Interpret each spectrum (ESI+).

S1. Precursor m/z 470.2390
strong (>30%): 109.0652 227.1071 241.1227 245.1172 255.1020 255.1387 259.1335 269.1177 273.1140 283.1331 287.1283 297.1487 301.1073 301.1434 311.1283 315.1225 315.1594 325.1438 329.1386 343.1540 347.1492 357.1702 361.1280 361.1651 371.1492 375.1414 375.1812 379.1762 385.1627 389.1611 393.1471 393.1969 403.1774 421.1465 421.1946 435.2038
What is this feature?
Likely formula C23H32O9 ([M+NH4]+, ion C23H36NO9+). RT 520 s.

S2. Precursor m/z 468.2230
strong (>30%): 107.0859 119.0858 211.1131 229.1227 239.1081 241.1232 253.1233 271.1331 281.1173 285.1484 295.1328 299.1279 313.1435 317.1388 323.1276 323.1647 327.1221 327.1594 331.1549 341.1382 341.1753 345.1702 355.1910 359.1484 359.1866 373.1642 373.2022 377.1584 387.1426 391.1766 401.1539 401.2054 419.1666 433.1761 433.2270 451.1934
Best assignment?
Ion formula C23H34NO9+; adduct and structure open. RT 520 s.
Peak assignments: 401.2054 = C19H31NO8+•; 391.1766 = C21H27O7+ (loss of C2H7NO2); 373.2022 = C22H29O5+ (loss of CH5NO4); 373.1642 = C21H25O6+ (loss of C2H9NO3); 359.1866 = C21H27O5+ (loss of C2H7NO4); 359.1484 = C20H23O6+ (loss of C3H11NO3); 355.1910 = C22H27O4+ (loss of CH7NO5); 345.1702 = C20H25O5+ (loss of C3H9NO4); 341.1753 = C21H25O4+ (loss of C2H9NO5); 341.1382 = C20H21O5+ (loss of C3H13NO4); 331.1549 = C19H23O5+ (loss of C4H11NO4); 327.1594 = C20H23O4+ (loss of C3H11NO5); 323.1647 = C21H23O3+ (loss of C2H11NO6); 323.1276 = C20H19O4+ (loss of C3H15NO5); 317.1388 = C18H21O5+ (loss of C5H13NO4); 285.1484 = C18H21O3+ (loss of C5H13NO6); 271.1331 = C17H19O3+ (loss of C6H15NO6); 253.1233 = C17H17O2+; 241.1232 = C16H17O2+; 239.1081 = C16H15O2+; 229.1227 = C15H17O2+; 211.1131 = C15H15O+; 119.0858 = C9H11+; 107.0859 = C8H11+

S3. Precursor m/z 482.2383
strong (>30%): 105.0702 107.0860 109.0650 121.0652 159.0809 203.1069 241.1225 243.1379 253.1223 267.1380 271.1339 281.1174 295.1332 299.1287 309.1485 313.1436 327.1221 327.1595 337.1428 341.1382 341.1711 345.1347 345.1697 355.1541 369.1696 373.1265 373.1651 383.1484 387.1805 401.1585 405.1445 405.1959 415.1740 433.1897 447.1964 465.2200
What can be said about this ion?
Best ion formula, uncertain: C24H36NO9+. A better scan would help confirm this. RT 523 s.

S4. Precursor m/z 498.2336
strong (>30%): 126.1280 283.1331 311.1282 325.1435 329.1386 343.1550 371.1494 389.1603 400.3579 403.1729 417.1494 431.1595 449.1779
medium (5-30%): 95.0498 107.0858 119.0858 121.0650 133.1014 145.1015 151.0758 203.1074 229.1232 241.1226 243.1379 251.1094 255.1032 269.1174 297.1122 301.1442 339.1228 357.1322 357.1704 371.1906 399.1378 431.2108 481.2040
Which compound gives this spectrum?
Best ion formula, uncertain: C24H36NO10+. A better scan would help confirm this. RT 525 s.
Peak assignments: 389.1603 = C21H25O7+ (loss of C3H11NO3); 371.1494 = C21H23O6+ (loss of C3H13NO4); 357.1704 = C21H25O5+ (loss of C3H11NO5); 301.1442 = C18H21O4+ (loss of C6H15NO6); 269.1174 = C17H17O3+; 255.1032 = C16H15O3+; 243.1379 = C16H19O2+; 241.1226 = C16H17O2+; 229.1232 = C15H17O2+; 203.1074 = C13H15O2+; 151.0758 = C9H11O2+; 145.1015 = C11H13+; 133.1014 = C10H13+; 121.0650 = C8H9O+; 119.0858 = C9H11+; 107.0858 = C8H11+; 95.0498 = C6H7O+

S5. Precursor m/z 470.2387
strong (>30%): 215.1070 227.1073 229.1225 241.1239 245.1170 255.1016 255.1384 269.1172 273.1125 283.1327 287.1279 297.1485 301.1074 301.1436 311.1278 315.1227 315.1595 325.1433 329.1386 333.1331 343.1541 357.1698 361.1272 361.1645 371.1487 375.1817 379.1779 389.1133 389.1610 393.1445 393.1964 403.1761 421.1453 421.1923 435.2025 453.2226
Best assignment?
Ion formula C23H36NO9+; adduct and structure open. RT 526 s.
Peak assignments: 435.2025 = C23H31O8+ (loss of H2O + NH3); 403.1761 = C22H27O7+ (loss of CH9NO2); 389.1610 = C21H25O7+ (loss of C2H11NO2); 379.1779 = C23H25NO4+•; 375.1817 = C21H27O6+ (loss of C2H9NO3); 371.1487 = C21H23O6+ (loss of C2H13NO3); 361.1645 = C20H25O6+ (loss of C3H11NO3); 357.1698 = C21H25O5+ (loss of C2H11NO4); 343.1541 = C20H23O5+ (loss of C3H13NO4); 325.1433 = C20H21O4+ (loss of C3H15NO5); 255.1384 = C17H19O2+; 255.1016 = C16H15O3+; 245.1170 = C15H17O3+; 241.1239 = C16H17O2+; 229.1225 = C15H17O2+; 227.1073 = C15H15O2+; 215.1070 = C14H15O2+

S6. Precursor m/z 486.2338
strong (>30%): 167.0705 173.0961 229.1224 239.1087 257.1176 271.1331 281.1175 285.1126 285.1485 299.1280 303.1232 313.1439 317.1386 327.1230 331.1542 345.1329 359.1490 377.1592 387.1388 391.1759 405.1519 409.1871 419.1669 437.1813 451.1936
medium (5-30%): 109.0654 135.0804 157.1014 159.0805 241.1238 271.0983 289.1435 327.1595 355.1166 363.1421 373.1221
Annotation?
Likely formula C23H32O10 ([M+NH4]+, ion C23H36NO10+). RT 528 s.

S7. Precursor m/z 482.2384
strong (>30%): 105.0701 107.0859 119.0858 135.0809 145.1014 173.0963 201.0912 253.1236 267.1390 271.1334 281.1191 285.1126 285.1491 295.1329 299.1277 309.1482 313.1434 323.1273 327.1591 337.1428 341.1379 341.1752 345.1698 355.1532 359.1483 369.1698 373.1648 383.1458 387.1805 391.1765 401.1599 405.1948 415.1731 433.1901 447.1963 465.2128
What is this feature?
Likely formula C24H32O9 ([M+NH4]+, ion C24H36NO9+). RT 529 s.

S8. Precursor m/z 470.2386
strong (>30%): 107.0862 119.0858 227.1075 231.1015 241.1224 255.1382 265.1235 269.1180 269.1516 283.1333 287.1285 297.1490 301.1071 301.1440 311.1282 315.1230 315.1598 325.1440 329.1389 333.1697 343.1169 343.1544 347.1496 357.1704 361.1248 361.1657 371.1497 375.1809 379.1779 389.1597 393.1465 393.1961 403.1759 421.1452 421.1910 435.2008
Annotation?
Ion formula C23H36NO9+; adduct and structure open. RT 533 s.

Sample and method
Source given for the study: environmental samples
Mass spectrometer: Q Exactive
Preparation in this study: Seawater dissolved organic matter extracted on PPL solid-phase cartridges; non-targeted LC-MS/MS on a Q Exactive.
Extract: PPL solid-phase extraction
Setting: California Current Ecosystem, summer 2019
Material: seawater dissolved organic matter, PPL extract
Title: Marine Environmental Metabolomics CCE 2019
